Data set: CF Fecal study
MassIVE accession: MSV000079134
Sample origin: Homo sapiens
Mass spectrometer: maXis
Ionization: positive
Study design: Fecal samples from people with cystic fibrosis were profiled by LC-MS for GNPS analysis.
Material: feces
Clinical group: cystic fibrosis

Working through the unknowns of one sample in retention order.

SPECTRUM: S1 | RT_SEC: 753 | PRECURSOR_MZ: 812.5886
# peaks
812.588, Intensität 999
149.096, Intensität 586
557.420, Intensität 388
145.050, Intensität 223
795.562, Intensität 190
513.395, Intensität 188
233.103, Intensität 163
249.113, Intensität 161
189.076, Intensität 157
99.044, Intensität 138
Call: Precursor loses NH3 to 795.562. Low-mass fragments fit 149.096 C10H13O+, 99.044 C5H7O2+. No confident formula. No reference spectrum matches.

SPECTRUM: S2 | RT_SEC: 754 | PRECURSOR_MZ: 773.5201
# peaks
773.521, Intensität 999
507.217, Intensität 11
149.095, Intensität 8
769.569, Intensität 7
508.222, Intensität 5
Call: Ion formula probably C45H73O10+.

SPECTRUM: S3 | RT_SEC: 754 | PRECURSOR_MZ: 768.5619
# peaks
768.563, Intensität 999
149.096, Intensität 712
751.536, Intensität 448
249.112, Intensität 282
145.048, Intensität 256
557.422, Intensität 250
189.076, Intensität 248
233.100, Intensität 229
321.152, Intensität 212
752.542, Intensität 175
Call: Precursor loses NH3 to 751.536. Low-mass fragments fit 149.096 C10H13O+. No confident formula. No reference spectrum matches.
